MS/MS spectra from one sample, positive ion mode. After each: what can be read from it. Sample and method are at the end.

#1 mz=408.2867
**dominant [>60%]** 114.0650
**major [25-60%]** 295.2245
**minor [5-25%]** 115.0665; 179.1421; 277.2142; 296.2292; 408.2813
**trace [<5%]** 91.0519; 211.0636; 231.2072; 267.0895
Tentative formulas, best first: C22H38N3O4+ (score 0.09, explains 71%). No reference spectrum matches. Retention time: 5.0 min.

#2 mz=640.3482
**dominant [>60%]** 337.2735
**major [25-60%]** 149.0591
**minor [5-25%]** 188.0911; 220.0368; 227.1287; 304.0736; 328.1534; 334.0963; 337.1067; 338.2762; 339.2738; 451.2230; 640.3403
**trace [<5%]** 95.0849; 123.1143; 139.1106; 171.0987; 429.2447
Ion formula probably C29H55NO12P+. This scan alone may not settle the call. (p = 0.57). Retention time: 6.0 min.
Structure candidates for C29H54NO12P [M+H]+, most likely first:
  CCCCCC=CCC=CCCCCCCCC(=O)OC(CO)COP(=O)(O)OCCNCC1(O)OCC(O)C(O)C1O (0.10)
  CCCCCC=CCC=CCCCCCCCC(=O)OCC(O)COP(=O)(O)OCCNCC1(O)OCC(O)C(O)C1O (0.10)
  none of these (0.80)
Peak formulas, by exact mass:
  95.0849: C7H11+
  139.1106: C9H15O+
  149.0591: C9H9O2+
  188.0911: C8H14NO4+
  328.1534: C19H22NO4+
  429.2447: C22H37O8+
  640.3403: precursor

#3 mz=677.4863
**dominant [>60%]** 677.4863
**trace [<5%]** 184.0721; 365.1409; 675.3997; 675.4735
Ion formula probably C35H70N2O8P+. This scan alone may not settle the call. Retention time: 7.5 min.

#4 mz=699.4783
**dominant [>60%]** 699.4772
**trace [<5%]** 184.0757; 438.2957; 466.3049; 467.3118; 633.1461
Tentatively the lipid PC 30:4 (C38H68NO8P, [M+H]+). What was isolated is the M+1 isotope of that ion. (p = 0.54). Retention time: 9.1 min.

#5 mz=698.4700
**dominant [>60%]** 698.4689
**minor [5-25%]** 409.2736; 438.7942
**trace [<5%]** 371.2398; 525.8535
Ion formula probably C38H69NO8P+. This scan alone may not settle the call. Retention time: 9.2 min.

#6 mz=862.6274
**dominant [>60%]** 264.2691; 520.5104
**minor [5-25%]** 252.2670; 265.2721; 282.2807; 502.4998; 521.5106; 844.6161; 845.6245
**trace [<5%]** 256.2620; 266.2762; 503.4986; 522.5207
The ion is C46H88NO13+. This scan alone may not settle the call. Retention time: 9.6 min.

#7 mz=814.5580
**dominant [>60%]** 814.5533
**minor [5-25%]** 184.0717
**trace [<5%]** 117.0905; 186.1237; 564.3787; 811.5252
Ion formula probably C44H81NO10P+. Class: Glycerophospholipids. (p = 0.78). Retention time: 9.9 min.
Peak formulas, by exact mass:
  117.0905: C6H13O2+
  184.0717: C5H15NO4P+
  564.3787: C32H55NO5P+
  814.5533: precursor

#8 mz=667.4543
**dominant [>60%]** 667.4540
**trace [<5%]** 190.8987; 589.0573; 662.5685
Ion formula probably C34H68O10P+. Retention time: 11.3 min.

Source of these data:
Organism: Homo sapiens
Mass spectrometer: maXis
Method: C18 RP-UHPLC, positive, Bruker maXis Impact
Clinical group: pregnant
Treatment: before probiotic supplement
Material: vaginal swab
Data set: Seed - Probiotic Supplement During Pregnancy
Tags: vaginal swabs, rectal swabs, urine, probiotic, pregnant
